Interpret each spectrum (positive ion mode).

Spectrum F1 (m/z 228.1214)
70.0655(42) [C4H8N+]
71.0688(3)
84.0446(40) [C4H6NO+]
113.9636(2)
116.0707(66) [C5H10NO2+]
117.0741(5)
149.0600(2)
163.9403(4)
181.0499(3)
181.0973(22)
183.0656(3)
209.0923(22)
210.0957(4)
228.1210(100) [precursor]
What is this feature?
Tentative composition C9H19NNaO4+. (p = 0.50). Elutes at 0.6 min.

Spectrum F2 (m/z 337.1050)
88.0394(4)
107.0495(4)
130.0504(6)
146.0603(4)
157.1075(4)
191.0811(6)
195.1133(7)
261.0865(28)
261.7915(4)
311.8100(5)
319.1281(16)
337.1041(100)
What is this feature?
Fragments with one fitting formula: 130.0504 C5H8NO3+, 88.0394 C3H6NO2+. Elutes at 0.7 min.

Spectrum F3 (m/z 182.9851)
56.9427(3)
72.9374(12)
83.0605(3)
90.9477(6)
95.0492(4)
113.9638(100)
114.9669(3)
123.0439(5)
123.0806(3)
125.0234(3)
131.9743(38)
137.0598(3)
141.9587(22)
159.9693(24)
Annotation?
Likely inorganic or metal-containing ion. (p = 0.80). Elutes at 0.6 min.

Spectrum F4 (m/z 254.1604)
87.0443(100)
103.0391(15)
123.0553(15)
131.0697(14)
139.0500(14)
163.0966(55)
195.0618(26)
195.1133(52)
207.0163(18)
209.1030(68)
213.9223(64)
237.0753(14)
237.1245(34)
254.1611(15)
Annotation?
Tentative composition C10H24NO6+. A better scan would help confirm this. Elutes at 0.6 min.

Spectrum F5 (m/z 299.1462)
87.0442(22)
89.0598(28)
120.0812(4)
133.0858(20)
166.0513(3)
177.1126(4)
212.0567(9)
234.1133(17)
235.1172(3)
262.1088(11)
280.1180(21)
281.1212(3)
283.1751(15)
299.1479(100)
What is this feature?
Fragments with one fitting formula: 120.0812 C8H10N+, 89.0598 C4H9O2+, 87.0442 C4H7O2+. Commonly read as 89.0598 (polyethylene glycol unit), though other structures fit. Elutes at 0.6 min.

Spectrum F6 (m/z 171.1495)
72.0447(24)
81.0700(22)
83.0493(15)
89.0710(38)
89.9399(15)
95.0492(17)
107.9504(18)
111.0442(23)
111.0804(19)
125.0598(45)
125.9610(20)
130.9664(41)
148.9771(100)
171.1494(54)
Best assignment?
Tentative composition C9H19N2O+. Some main peaks are unassigned, so the spectrum may be mixed. Elutes at 0.6 min.

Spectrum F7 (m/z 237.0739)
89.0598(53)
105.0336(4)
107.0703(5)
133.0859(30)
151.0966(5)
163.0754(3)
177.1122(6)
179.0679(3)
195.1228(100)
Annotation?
Tentative composition C10H14NaO5+. This ion alone may not settle the call. Some main peaks are unassigned, so the spectrum may be mixed. Elutes at 0.6 min.

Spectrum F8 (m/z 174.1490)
61.0401(14)
71.0495(19) [C4H7O+]
74.0604(50) [C3H8NO+]
85.0286(11) [C4H5O2+]
87.0442(39) [C4H7O2+]
97.0647(10) [C6H9O+]
99.0442(10)
109.0648(8)
115.0753(8) [C6H11O2+]
122.0194(24)
132.0040(10)
150.0143(44)
157.0495(11)
174.1489(100) [precursor]
Best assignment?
Tentatively CC1(C)CC(O)CC(C)(C)N1O (C9H19NO2, [M+H]+). (p = 0.54). Elutes at 0.7 min.
Ranked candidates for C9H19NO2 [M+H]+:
- CC1(C)CC(O)CC(C)(C)N1O: 54%
- 3,3,7,7-tetramethyloxazepan-5-ol, CC1(C)CC(O)CC(C)(C)ON1: 3%
- not listed: 43%

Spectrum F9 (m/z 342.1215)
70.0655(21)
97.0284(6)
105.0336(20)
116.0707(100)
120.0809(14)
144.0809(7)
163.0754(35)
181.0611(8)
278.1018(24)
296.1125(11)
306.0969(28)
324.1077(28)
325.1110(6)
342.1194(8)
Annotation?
Fragments with one fitting formula: 144.0809 C10H10N+, 120.0809 C8H10N+, 116.0707 C5H10NO2+, 70.0655 C4H8N+. Commonly read as 70.0655 (proline immonium), though other structures fit. Elutes at 0.6 min.

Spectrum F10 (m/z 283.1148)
70.0654(4)
73.0287(7) [C3H5O2+]
87.0444(6) [C4H7O2+]
89.0598(86) [C4H9O2+]
97.0650(32) [C6H9O+]
105.0698(9) [C8H9+]
116.0706(17)
121.0649(4) [C8H9O+]
133.0859(43) [C6H13O3+]
134.0967(7)
177.1118(4) [C8H17O4+]
239.1497(16)
266.1383(33)
283.1147(100) [precursor]
Identity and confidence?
Tentative composition C12H20NaO6+. (p = 0.52). Elutes at 0.7 min.

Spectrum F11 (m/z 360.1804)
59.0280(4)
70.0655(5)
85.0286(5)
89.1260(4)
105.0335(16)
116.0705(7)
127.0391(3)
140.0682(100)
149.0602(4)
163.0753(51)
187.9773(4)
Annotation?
Tentative composition C20H26NO5+. A better scan would help confirm this. Some main peaks are unassigned, so the spectrum may be mixed. Elutes at 0.6 min.

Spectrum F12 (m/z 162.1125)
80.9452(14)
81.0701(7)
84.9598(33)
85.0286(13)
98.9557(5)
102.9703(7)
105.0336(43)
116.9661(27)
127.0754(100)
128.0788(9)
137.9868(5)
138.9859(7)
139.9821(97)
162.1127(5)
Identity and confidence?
C7H16NO3+; most likely C7H12O3 as [M+NH4]+. No structure assigned. Some main peaks are unassigned, so the spectrum may be mixed. Elutes at 0.7 min.

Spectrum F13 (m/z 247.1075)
56.0500(21) [C3H6N+]
74.0605(14) [C3H8NO+]
83.0605(100) [C4H7N2+]
86.0965(15)
102.0550(66) [C4H8NO2+]
123.0442(17) [C7H7O2+]
124.0869(48)
144.1017(24)
165.0545(14) [C9H9O3+]
200.1279(19)
202.1075(23)
224.9281(14)
230.1387(15)
247.1076(83) [precursor]
Annotation?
C13H15N2O3+; most likely C13H14N2O3 as [M+H]+. No structure assigned. (p = 0.80). Elutes at 0.6 min.

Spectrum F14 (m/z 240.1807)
89.0598(55) [C4H9O2+]
90.0630(3)
105.0336(3)
107.0703(6) [C4H11O3+ (piece *OCCOCCO)]
133.0859(32)
134.0893(2)
151.0966(4) [C6H15O4+ (piece *OCCOCCOCCO)]
163.0754(3)
177.1123(6) [C8H17O4+]
195.1228(100) [C8H19O5+]
196.1261(11)
Which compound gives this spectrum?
[M+NH4]+ of C10H22O5, probably 3,6,9,12-Tetraoxatetradecan-1-ol, CCOCCOCCOCCOCCO. Class: Organooxygen compounds. (p = 0.73). Elutes at 0.6 min.
Ranked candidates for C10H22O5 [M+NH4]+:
- 3,6,9,12-Tetraoxatetradecan-1-ol, CCOCCOCCOCCOCCO: 73%
- not listed: 27%

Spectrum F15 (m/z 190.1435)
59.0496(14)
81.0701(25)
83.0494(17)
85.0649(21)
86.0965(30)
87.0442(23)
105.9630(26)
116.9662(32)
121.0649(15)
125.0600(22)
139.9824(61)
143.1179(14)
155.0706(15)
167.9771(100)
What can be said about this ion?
Tentative composition C9H20NO3+. Some main peaks are unassigned, so the spectrum may be mixed. Elutes at 0.6 min.

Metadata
Organism or sample type: Homo sapiens
Mass spectrometer: Q Exactive
Material: feces
Time: day 2
Extract: ethanol-water (9:1)
Method: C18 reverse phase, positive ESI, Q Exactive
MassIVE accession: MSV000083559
